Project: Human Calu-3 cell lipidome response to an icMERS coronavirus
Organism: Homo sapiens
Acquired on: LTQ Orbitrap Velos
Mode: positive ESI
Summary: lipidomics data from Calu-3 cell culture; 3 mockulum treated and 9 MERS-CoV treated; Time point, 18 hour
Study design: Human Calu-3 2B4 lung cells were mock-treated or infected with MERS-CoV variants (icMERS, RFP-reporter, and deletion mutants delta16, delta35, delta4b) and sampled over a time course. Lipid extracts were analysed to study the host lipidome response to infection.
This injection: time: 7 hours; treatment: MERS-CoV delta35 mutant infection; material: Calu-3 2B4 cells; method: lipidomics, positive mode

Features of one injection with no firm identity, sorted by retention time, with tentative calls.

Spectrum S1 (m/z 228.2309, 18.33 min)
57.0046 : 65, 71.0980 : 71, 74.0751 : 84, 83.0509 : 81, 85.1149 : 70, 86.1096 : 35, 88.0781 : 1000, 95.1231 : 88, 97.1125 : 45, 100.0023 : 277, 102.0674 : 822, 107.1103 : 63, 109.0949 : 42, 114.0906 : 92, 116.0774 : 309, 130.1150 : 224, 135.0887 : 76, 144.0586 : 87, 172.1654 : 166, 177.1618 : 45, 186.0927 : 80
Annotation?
Best ion formula, uncertain: C14H30NO+. Some main peaks are unassigned, so the spectrum may be mixed.

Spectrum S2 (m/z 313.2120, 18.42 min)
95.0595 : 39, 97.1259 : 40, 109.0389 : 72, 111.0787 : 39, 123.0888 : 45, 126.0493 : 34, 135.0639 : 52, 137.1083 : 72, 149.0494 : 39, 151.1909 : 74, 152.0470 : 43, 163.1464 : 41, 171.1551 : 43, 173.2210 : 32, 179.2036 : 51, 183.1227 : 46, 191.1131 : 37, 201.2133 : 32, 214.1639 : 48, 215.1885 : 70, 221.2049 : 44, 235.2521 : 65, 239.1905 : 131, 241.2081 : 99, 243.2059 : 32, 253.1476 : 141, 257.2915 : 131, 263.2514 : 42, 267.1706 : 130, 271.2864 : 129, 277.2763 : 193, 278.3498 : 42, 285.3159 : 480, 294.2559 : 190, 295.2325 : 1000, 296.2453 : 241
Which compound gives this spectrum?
Losses from the precursor: C2H6O to 267.1706. Small ions: 109.0389 C5H5N2O+. Formula: undetermined. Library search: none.

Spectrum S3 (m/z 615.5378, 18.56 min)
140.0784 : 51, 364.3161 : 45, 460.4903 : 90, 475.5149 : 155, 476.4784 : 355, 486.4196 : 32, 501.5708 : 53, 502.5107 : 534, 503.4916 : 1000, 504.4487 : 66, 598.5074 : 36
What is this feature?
Reads as inorganic or metal-containing ion. A better scan would help confirm this. (p = 0.78)

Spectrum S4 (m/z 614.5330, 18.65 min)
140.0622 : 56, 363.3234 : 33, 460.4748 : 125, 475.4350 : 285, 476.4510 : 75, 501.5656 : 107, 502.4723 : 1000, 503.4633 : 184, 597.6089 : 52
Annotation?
Reads as inorganic or metal-containing ion. A better scan would help confirm this. (p = 0.78)

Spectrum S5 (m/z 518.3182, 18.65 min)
104.1067 : 410 "C5H14NO+", 146.9817 : 40 "C2H5NaO4P+", 459.2471 : 1000 "C21H41NaO7P+", 518.3220 : 197 "C24H50NNaO7P+ (precursor)"
Annotation?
Probably LPC 16:0, C24H50NO7P, as [M+Na]+. (p = 0.73)

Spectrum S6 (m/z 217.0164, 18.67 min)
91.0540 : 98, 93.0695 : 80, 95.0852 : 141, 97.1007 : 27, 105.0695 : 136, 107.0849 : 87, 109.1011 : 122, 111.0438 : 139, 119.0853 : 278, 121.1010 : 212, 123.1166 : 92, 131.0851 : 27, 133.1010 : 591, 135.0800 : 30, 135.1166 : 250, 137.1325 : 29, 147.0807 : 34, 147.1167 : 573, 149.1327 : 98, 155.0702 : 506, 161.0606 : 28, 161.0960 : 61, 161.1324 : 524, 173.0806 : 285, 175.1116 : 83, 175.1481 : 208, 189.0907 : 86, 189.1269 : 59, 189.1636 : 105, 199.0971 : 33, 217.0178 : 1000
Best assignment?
Small ions: 111.0438 C6H7O2+, 93.0695 C7H9+, 91.0540 C7H7+. Often a marker: 91.0540 (benzyl or tropylium); isomers are possible. Formula: undetermined. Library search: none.

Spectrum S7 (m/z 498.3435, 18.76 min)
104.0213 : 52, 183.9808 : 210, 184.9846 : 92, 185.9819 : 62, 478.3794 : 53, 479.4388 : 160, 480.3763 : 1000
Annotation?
Ion formula C24H51NO7P+; adduct and structure open. The selected precursor is its M+2 isotope peak.

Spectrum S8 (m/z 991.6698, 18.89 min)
478.3441 : 167 "C28H49NO3P+", 496.3481 : 1000, 510.4489 : 61 "C31H60NO4+", 599.4320 : 348 "C29H65N2O6P2+"
What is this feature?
Ion formula C48H101N2O14P2+; adduct and structure open. A better scan would help confirm this. (p = 0.96)

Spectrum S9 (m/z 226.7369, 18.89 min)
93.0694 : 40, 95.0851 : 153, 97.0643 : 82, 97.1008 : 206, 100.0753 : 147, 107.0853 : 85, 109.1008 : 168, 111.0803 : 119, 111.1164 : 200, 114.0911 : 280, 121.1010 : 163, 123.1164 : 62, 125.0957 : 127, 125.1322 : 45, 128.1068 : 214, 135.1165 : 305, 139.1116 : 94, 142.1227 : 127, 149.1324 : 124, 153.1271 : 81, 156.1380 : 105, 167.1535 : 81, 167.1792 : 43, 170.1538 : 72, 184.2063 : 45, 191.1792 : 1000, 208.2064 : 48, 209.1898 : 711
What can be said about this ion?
Formula: undetermined. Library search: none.

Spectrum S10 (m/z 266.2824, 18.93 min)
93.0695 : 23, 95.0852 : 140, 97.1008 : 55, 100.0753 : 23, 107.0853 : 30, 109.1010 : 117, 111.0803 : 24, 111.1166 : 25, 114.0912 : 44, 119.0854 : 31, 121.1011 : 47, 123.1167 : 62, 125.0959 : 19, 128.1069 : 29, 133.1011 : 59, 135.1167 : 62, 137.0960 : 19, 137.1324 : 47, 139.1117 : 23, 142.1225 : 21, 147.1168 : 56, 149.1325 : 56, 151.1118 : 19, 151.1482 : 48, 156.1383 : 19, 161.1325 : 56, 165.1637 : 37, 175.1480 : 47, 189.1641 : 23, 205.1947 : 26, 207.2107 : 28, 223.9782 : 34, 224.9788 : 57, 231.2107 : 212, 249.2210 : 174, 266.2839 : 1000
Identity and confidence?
Best ion formula, uncertain: C18H36N+. A better scan would help confirm this.

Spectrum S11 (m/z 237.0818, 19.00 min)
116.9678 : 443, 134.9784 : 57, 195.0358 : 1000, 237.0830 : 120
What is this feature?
Likely calcium adduct ion: CaC8H21O3S+. (p = 0.93)

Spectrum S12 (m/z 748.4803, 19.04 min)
273.1083 : 116, 313.2130 : 190, 401.2233 : 53, 473.3040 : 163, 513.3585 : 200, 601.3475 : 46, 713.4457 : 1000 "C38H65O12+", 730.9037 : 92, 731.5229 : 248
Identity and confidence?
Likely formula C38H66O13 ([M+NH4]+, ion C38H70NO13+). A better scan would help confirm this. (p = 0.78)

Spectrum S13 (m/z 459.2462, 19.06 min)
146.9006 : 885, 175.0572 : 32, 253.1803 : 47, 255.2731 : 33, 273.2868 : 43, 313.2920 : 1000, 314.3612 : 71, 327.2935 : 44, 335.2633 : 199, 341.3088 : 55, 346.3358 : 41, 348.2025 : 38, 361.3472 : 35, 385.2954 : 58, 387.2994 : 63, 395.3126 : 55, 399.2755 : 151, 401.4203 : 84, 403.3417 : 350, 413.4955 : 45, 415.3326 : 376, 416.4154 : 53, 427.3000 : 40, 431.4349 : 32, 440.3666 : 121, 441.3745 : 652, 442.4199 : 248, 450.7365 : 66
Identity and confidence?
Best ion formula, uncertain: C21H41NaO7P+. A better scan would help confirm this.

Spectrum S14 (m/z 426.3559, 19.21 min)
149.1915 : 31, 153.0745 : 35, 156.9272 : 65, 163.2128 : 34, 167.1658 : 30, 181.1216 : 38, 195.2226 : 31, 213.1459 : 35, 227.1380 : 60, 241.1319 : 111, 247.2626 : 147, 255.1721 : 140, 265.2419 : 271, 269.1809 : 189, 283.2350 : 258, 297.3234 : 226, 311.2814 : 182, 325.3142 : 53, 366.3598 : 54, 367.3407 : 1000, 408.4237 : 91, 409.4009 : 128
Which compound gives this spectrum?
Ion formula C25H48NO4+; adduct and structure open. A better scan would help confirm this.

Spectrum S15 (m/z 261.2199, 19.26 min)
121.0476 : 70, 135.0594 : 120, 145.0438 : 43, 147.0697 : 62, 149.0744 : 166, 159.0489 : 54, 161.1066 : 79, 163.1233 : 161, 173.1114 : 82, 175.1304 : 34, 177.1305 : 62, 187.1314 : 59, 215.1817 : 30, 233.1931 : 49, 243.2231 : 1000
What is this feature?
Best ion formula, uncertain: C18H29O+. A better scan would help confirm this. Some main peaks are unassigned, so the spectrum may be mixed.

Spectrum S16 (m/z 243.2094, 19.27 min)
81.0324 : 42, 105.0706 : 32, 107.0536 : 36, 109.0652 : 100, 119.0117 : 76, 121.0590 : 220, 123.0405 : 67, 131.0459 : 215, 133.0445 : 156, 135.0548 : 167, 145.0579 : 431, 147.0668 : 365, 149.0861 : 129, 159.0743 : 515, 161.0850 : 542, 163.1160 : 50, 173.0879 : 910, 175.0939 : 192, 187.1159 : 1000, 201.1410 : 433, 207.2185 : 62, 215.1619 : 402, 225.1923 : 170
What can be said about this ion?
Ion formula C18H27+; adduct and structure open. A better scan would help confirm this. Some main peaks are unassigned, so the spectrum may be mixed.
